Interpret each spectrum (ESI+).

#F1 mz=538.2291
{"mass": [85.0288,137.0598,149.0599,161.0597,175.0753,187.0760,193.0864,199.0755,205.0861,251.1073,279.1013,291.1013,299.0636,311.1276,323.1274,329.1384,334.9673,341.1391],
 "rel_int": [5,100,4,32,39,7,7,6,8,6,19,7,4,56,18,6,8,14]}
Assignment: [M+NH4]+ of C26H32O11; a weak lead is COc1cc(C2Oc3c(OC)cc(C=CCO)cc3C2COC2OC(CO)C(O)C(O)C2O)ccc1O or something close to it. Class: 2-arylbenzofuran flavonoids. Estimated probability 0.51. Retention 265 s.
Structure candidates for C26H32O11 [M+NH4]+, most likely first: Dehydrodiconiferyl alcohol 4-O-beta-D-glucopyranoside, COc1cc(C2Oc3c(OC)cc(C=CCO)cc3C2CO)ccc1OC1OC(CO)C(O)C(O)C1O, p=0.30 | COc1cc(C2Oc3c(OC)cc(C=CCO)cc3C2COC2OC(CO)C(O)C(O)C2O)ccc1O, p=0.05 | COc1cc(C2Oc3c(OC)cc(C=CCOC4OC(CO)C(O)C(O)C4O)cc3C2CO)ccc1O, p=0.05 | something else, p=0.60
Annotated peaks: 85.0288 C4H5O2+ | 137.0598 C8H9O2+ | 161.0597 C10H9O2+ | 175.0753 C11H11O2+ | 187.0760 C12H11O2+ | 193.0864 C11H13O3+ | 199.0755 C13H11O2+ | 205.0861 C12H13O3+ | 251.1073 C17H15O2+ | 279.1013 C18H15O3+ | 291.1013 C19H15O3+ | 311.1276 C19H19O4+ | 329.1384 C19H21O5+ | 341.1391 C20H21O5+ loss of C6H15NO6

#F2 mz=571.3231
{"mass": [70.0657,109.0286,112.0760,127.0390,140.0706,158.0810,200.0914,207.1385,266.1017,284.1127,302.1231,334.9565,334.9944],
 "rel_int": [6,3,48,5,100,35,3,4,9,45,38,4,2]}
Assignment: Tentative composition C28H47N2O10+. Estimated probability 0.69. Retention 287 s.
Annotated peaks: 70.0657 C4H8N+ | 112.0760 C6H10NO+ | 127.0390 C6H7O3+ | 140.0706 C7H10NO2+ | 158.0810 C7H12NO3+ | 266.1017 C13H16NO5+ | 284.1127 C13H18NO6+ | 302.1231 C13H20NO7+

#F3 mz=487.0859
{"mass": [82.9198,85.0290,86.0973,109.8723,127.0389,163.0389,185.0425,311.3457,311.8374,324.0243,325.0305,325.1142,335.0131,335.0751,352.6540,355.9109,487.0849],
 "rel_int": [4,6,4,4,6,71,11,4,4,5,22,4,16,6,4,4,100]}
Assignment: [M+Na]+ of C21H20O12; a weak lead is Hyperoside, O=c1c(OC2OC(CO)C(O)C(O)C2O)c(-c2ccc(O)c(O)c2)oc2cc(O)cc(O)c12 or something close to it. This scan alone may not settle the call. Estimated probability 0.65. Retention 274 s.
Structure candidates for C21H20O12 [M+Na]+, most likely first: Hyperoside, O=c1c(OC2OC(CO)C(O)C(O)C2O)c(-c2ccc(O)c(O)c2)oc2cc(O)cc(O)c12, p=0.31 | Isoquercitroside, O=c1c(OC2OC(C(O)CO)C(O)C2O)c(-c2ccc(O)c(O)c2)oc2cc(O)cc(O)c12, p=0.07 | something else, p=0.62
Annotated peaks: 85.0290 C4H5O2+ | 127.0389 C6H7O3+ | 163.0389 C9H7O3+ | 185.0425 C6H10NaO5+ | 487.0849 C21H20NaO12+ precursor

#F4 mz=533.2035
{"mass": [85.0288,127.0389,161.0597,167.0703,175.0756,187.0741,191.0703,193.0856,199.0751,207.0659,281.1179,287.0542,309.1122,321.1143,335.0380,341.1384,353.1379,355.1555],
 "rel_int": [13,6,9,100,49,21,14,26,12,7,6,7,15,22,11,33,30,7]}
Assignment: [M+H-H2O]+ of C27H34O12; a weak lead is COc1cc(C2Oc3c(OC)cc(C=CCO)cc3C2COC2OC(CO)C(O)C(O)C2O)cc(OC)c1O or something close to it. Class: 2-arylbenzofuran flavonoids. Estimated probability 0.51. Retention 282 s.
Annotated peaks: 85.0288 C4H5O2+ | 127.0389 C6H7O3+ | 161.0597 C10H9O2+ | 167.0703 C9H11O3+ | 175.0756 C11H11O2+ | 191.0703 C11H11O3+ | 193.0856 C11H13O3+ | 199.0751 C13H11O2+ | 207.0659 C11H11O4+ | 281.1179 C18H17O3+ | 287.0542 C15H11O6+ | 309.1122 C19H17O4+ | 341.1384 C20H21O5+ loss of C7H12O6 | 353.1379 C21H21O5+ loss of C6H12O6 | 355.1555 C21H23O5+ loss of C6H10O6

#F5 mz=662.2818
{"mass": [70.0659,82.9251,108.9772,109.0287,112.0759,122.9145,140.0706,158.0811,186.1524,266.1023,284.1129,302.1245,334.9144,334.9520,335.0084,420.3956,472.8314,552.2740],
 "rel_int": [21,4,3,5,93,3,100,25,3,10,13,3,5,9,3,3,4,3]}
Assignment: Small ions: 112.0759 C6H10NO+, 70.0659 C4H8N+. No confident formula. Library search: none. Retention 295 s.

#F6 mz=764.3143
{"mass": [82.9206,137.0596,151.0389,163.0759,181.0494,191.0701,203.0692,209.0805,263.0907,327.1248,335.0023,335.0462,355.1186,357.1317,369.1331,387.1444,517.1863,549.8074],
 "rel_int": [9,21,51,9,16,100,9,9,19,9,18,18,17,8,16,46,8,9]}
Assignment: [M+NH4]+ of C37H46O16; a weak lead is COc1cc(C2OC(c3cc(OC)c(OC(CO)C(O)c4ccc(OC5OC(CO)C(O)C(O)C5O)c(OC)c4)c(OC)c3)C3COCC23)ccc1O or something close to it. Class: Lignan glycosides. Estimated probability 0.52. Retention 301 s.
Annotated peaks: 137.0596 C8H9O2+ | 151.0389 C8H7O3+ | 163.0759 C10H11O2+ | 181.0494 C9H9O4+ | 191.0701 C11H11O3+ | 209.0805 C11H13O4+ | 263.0907 C14H15O5+ | 335.0462 C8H15O14+ | 355.1186 C20H19O6+ | 369.1331 C21H21O6+ | 387.1444 C21H23O7+

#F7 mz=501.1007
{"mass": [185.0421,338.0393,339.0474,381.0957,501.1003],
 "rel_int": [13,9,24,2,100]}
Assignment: [M+Na]+ of C22H22O12; a weak lead is Isorhamnetin-3-O-glucoside, COc1cc(-c2oc3cc(O)cc(O)c3c(=O)c2OC2OC(CO)C(O)C(O)C2O)ccc1O or something close to it. Class: Flavonoids. Estimated probability 0.65. Retention 289 s.
Structure candidates for C22H22O12 [M+Na]+, most likely first: Isorhamnetin-3-O-glucoside, COc1cc(-c2oc3cc(O)cc(O)c3c(=O)c2OC2OC(CO)C(O)C(O)C2O)ccc1O, p=0.65 | Rhamnetin 3-galactoside, COc1cc(O)c2c(=O)c(OC3OC(CO)C(O)C(O)C3O)c(-c3ccc(O)c(O)c3)oc2c1, p=0.20 | something else, p=0.15
Annotated peaks: 185.0421 C6H10NaO5+ | 338.0393 C16H11NaO7+• | 339.0474 C16H12NaO7+ loss of C6H10O5 | 501.1003 C22H22NaO12+ precursor

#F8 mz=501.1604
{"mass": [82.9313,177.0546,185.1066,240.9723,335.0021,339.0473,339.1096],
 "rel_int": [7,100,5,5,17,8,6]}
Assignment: Tentative composition C22H29O13+. Estimated probability 0.61. Retention 297 s.
Structure candidates for C22H28O13 [M+H]+, most likely first: 4-Methylumbelliferyl beta-cellobioside, Cc1cc(=O)oc2cc(OC3OC(CO)C(OC4OC(CO)C(O)C(O)C4O)C(O)C3O)ccc12, p=0.30 | Cc1cc(=O)oc2cc(OC3OC(COC4OC(CO)C(O)C(O)C4O)C(O)C(O)C3O)ccc12, p=0.05 | something else, p=0.65
Annotated peaks: 177.0546 C10H9O3+

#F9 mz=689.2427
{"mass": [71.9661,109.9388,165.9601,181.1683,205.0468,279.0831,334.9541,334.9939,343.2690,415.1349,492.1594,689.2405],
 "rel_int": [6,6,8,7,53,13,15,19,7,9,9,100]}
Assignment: C32H42NaO15+; most likely C32H42O15 as [M+Na]+. No structure assigned. This scan alone may not settle the call. Estimated probability 0.76. Retention 251 s.
Annotated peaks: 205.0468 C9H10NaO4+ | 279.0831 C12H16NaO6+ | 415.1349 C20H24NaO8+ | 492.1594 C22H29NaO11+• | 689.2405 C32H42NaO15+ precursor

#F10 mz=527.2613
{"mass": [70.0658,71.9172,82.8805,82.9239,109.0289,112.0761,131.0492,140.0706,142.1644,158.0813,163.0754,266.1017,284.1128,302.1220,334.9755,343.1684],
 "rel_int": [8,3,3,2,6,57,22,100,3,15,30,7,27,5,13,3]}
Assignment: Small ions: 158.0813 C7H12NO3+, 112.0761 C6H10NO+, 109.0289 C6H5O2+, 70.0658 C4H8N+. Tentative formulas, best first: C25H39N2O10+ (80% of fragment height). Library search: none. Retention 260 s.

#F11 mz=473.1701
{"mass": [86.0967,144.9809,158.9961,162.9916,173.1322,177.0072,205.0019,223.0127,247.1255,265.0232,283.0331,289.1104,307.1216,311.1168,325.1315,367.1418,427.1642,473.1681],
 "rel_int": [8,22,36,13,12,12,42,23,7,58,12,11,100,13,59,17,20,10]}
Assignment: Mass differences fit CH2O2 to 427.1642, C6H10O5 to 311.1168. Small ions: 173.1322 C13H17+, 86.0967 C5H12N+. Tentative formulas, best first: C19H29N4O8S+ (92% of fragment height). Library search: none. Retention 239 s.

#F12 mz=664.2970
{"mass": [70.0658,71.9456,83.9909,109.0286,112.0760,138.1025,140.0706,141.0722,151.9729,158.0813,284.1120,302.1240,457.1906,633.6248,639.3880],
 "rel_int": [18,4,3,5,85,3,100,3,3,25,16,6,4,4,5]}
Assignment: Tentative composition C34H42N5O9+. This ion alone may not settle the call. Estimated probability 0.59. Retention 287 s.
Annotated peaks: 70.0658 C4H8N+ | 109.0286 C6H5O2+ | 112.0760 C6H10NO+ | 140.0706 C7H10NO2+ | 158.0813 C7H12NO3+

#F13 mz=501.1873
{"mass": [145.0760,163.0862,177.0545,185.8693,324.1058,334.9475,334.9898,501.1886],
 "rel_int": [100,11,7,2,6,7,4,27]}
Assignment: Small ions: 145.0760 C9H9N2+. Tentative formulas, best first: C26H33N2O4S2+ (70% of fragment height). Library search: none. Retention 247 s.

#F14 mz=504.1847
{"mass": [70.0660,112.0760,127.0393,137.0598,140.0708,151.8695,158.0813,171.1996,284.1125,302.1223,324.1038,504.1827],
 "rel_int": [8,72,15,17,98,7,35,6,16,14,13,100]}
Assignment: C23H31NNaO10+; most likely C23H31NO10 as [M+Na]+. No structure assigned. This ion alone may not settle the call. Estimated probability 0.76. Retention 263 s.
Annotated peaks: 70.0660 C4H8N+ | 112.0760 C6H10NO+ | 127.0393 C6H7O3+ | 137.0598 C8H9O2+ | 140.0708 C7H10NO2+ | 158.0813 C7H12NO3+ | 284.1125 C13H18NO6+ | 504.1827 C23H31NNaO10+ precursor

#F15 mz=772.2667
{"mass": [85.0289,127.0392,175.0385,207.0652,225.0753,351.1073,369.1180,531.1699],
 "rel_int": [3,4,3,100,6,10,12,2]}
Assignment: C34H46NO19+; most likely C34H42O19 as [M+NH4]+. No structure assigned. Class: Cinnamic acids and derivatives. Estimated probability 0.97. Retention 290 s.
Structure candidates for C34H42O19 [M+NH4]+, most likely first: 3',6-Disinapoylsucrose, COc1cc(C=CC(=O)OCC2OC(OC3(CO)OC(CO)C(O)C3OC(=O)C=Cc3cc(OC)c(O)c(OC)c3)C(O)C(O)C2O)cc(OC)c1O, p=0.07 | Sibiricose A4, COc1cc(C=CC(=O)OC2C(CO)OC(OC3(CO)OC(CO)C(O)C3OC(=O)C=Cc3cc(OC)c(O)c(OC)c3)C(O)C2O)cc(OC)c1O, p=0.06 | COc1cc(C=CC(=O)OCC2OC(CO)(OC3OC(CO)C(O)C(OC(=O)C=Cc4cc(OC)c(O)c(OC)c4)C3O)C(O)C2O)cc(OC)c1O, p=0.05 | 1,2-Disinapoylgentiobiose, COc1cc(C=CC(=O)OC2OC(COC3OC(CO)C(O)C(O)C3O)C(O)C(O)C2OC(=O)C=Cc2cc(OC)c(O)c(OC)c2)cc(OC)c1O, p=0.04 | COc1cc(C=CC(=O)OC2C(OC3(CO)OC(CO)C(O)C3OC(=O)C=Cc3cc(OC)c(O)c(OC)c3)OC(CO)C(O)C2O)cc(OC)c1O, p=0.04 | something else, p=0.74
Annotated peaks: 207.0652 C11H11O4+ | 225.0753 C11H13O5+ | 351.1073 C17H19O8+ | 369.1180 C17H21O9+

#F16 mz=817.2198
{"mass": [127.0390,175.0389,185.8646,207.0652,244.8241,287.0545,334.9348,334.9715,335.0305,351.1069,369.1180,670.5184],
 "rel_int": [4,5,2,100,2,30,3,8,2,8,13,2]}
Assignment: [M+H]+ of C38H40O20; a weak lead is COc1cc(C=CC(=O)OC2C(OC3C(CO)OC(Oc4c(-c5ccc(O)cc5)oc5cc(O)cc(O)c5c4=O)C(O)C3O)OC(CO)C(O)C2O)cc(OC)c1O or something close to it. Class: Flavonoids. Estimated probability 0.52. Retention 268 s.
Structure candidates for C38H40O20 [M+H]+, most likely first: COc1cc(C=CC(=O)OC2C(OC3C(Oc4c(-c5ccc(O)cc5)oc5cc(O)cc(O)c5c4=O)OC(CO)C(O)C3O)OC(CO)C(O)C2O)cc(OC)c1O, p=0.24 | COc1cc(C=CC(=O)OCC2OC(Oc3c(-c4ccc(O)cc4)oc4cc(OC5OC(CO)C(O)C(O)C5O)cc(O)c4c3=O)C(O)C(O)C2O)cc(OC)c1O, p=0.11 | COc1cc(C=CC(=O)OC2C(Oc3c(-c4ccc(OC5OC(CO)C(O)C(O)C5O)cc4)oc4cc(O)cc(O)c4c3=O)OC(CO)C(O)C2O)cc(OC)c1O, p=0.06 | COc1cc(C=CC(=O)OC2C(OC3C(CO)OC(Oc4c(-c5ccc(O)cc5)oc5cc(O)cc(O)c5c4=O)C(O)C3O)OC(CO)C(O)C2O)cc(OC)c1O, p=0.05 | something else, p=0.54
Annotated peaks: 127.0390 C6H7O3+ | 175.0389 C10H7O3+ | 207.0652 C11H11O4+ | 287.0545 C15H11O6+ | 334.9715 C6H7O16+ | 351.1069 C17H19O8+ | 369.1180 C17H21O9+

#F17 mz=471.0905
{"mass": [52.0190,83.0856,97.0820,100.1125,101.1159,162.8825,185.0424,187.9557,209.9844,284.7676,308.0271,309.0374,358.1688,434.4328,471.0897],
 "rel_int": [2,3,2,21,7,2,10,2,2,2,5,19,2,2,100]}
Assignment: Composition C21H20NaO11+; not identified further. Retention 289 s.

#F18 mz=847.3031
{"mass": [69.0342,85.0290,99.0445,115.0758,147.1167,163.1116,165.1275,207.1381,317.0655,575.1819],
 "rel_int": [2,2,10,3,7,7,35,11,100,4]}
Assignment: Small ions: 147.1167 C11H15+, 99.0445 C5H7O2+. No confident formula. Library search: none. Retention 296 s.

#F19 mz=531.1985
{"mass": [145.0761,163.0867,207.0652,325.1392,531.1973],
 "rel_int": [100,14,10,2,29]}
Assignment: Tentative composition C24H33O13+. What was isolated is the M+2 isotope of that ion. Retention 245 s.

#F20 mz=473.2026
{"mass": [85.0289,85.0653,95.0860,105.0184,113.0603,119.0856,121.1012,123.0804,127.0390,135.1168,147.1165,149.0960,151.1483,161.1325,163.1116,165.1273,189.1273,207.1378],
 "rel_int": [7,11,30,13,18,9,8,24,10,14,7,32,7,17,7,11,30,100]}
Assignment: C22H33O11+; most likely C22H32O11 as [M+H]+. No structure assigned. Estimated probability 0.90. Retention 265 s.
Annotated peaks: 85.0289 C4H5O2+ | 85.0653 C5H9O+ | 95.0860 C7H11+ | 105.0184 C3H5O4+ | 113.0603 C6H9O2+ | 119.0856 C9H11+ | 121.1012 C9H13+ | 123.0804 C8H11O+ | 127.0390 C6H7O3+ | 135.1168 C10H15+ | 147.1165 C11H15+ | 149.0960 C10H13O+ | 151.1483 C11H19+ | 161.1325 C12H17+ | 163.1116 C11H15O+ | 165.1273 C11H17O+ | 189.1273 C13H17O+ | 207.1378 C13H19O2+

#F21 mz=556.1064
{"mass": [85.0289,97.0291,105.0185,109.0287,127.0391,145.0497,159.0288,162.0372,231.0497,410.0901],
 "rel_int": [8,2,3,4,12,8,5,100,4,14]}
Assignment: Tentative formulas, best first: C30H22NO8S+ (100% of fragment height). If right, neutral C30H21NO8S, [M+H]+. If C30H22NO8S+: assigned ions: 231.0497 C9H11O7+, 162.0372 C9H8NS+, 159.0288 C6H7O5+, 145.0497 C6H9O4+, 127.0391 C6H7O3+, 85.0289 C4H5O2+. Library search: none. Retention 243 s.

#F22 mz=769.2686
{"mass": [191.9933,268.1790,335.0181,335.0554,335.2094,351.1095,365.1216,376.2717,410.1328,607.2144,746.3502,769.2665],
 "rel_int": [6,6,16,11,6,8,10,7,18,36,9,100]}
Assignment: [M+Na]+ of C37H46O16; a weak lead is COc1cc(C2OC(c3cc(OC)c(OC(CO)C(O)c4ccc(OC5OC(CO)C(O)C(O)C5O)c(OC)c4)c(OC)c3)C3COCC23)ccc1O or something close to it. This scan alone may not settle the call. Estimated probability 0.50. Retention 284 s.
Annotated peaks: 268.1790 C17H25NaO+• | 335.0554 C19H11O6+ | 351.1095 C17H19O8+ | 410.1328 C21H23NaO7+• | 607.2144 C31H36NaO11+ loss of C6H10O5 | 769.2665 C37H46NaO16+ precursor

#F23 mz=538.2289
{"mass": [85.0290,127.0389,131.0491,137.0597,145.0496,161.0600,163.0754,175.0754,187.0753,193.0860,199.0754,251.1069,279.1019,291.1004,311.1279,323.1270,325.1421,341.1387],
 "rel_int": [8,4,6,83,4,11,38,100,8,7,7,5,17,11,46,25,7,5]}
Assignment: [M+NH4]+ of C26H32O11; a weak lead is COc1cc(C2Oc3c(OC)cc(C=CCO)cc3C2COC2OC(CO)C(O)C(O)C2O)ccc1O or something close to it. Class: 2-arylbenzofuran flavonoids. Estimated probability 0.52. Retention 286 s.
Structure candidates for C26H32O11 [M+NH4]+, most likely first: Dehydrodiconiferyl alcohol 4-O-beta-D-glucopyranoside, COc1cc(C2Oc3c(OC)cc(C=CCO)cc3C2CO)ccc1OC1OC(CO)C(O)C(O)C1O, p=0.30 | COc1cc(C2Oc3c(OC)cc(C=CCO)cc3C2COC2OC(CO)C(O)C(O)C2O)ccc1O, p=0.05 | COc1cc(C2Oc3c(OC)cc(C=CCOC4OC(CO)C(O)C(O)C4O)cc3C2CO)ccc1O, p=0.05 | something else, p=0.60
Annotated peaks: 85.0290 C4H5O2+ | 131.0491 C9H7O+ | 137.0597 C8H9O2+ | 145.0496 C6H9O4+ | 161.0600 C10H9O2+ | 163.0754 C10H11O2+ | 175.0754 C11H11O2+ | 187.0753 C12H11O2+ | 193.0860 C11H13O3+ | 199.0754 C13H11O2+ | 251.1069 C17H15O2+ | 279.1019 C18H15O3+ | 291.1004 C19H15O3+ | 311.1279 C19H19O4+ | 325.1421 C20H21O4+ | 341.1387 C20H21O5+ loss of C6H15NO6

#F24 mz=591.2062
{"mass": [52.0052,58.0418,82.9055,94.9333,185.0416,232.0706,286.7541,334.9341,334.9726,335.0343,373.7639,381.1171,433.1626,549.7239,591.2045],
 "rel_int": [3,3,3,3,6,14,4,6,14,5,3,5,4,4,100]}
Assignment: Tentative composition C27H36NaO13+. Retention 259 s.

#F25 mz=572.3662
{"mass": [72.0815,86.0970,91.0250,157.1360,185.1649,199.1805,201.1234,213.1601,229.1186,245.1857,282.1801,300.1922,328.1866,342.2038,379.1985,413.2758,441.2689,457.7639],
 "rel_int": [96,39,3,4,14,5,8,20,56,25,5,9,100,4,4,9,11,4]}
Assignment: [M+H]+ of C27H49N5O8; a weak lead is CCC(C)C(N)C(=O)NC(C(=O)NC(CC(=O)O)C(=O)NC(C(=O)NC(C(=O)O)C(C)CC)C(C)CC)C(C)C or something close to it. Class: Carboxylic acids and derivatives. Estimated probability 0.50. Retention 295 s.
Annotated peaks: 72.0815 C4H10N+ | 86.0970 C5H12N+ | 185.1649 C10H21N2O+ | 199.1805 C11H23N2O+ | 201.1234 C9H17N2O3+ | 213.1601 C11H21N2O2+ | 229.1186 C10H17N2O4+ | 245.1857 C12H25N2O3+ | 282.1801 C14H24N3O3+ | 300.1922 C14H26N3O4+ | 328.1866 C15H26N3O5+ | 342.2038 C16H28N3O5+ | 413.2758 C20H37N4O5+ loss of C7H13NO3 | 441.2689 C21H37N4O6+ loss of C6H13NO2

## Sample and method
Organism or sample type: Brassica juncea
Mass spectrometer: Orbitrap Fusion
Setting: botanical garden, adult live plants
Material: leaf
Title: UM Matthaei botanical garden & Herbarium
Tags: Plant peptides
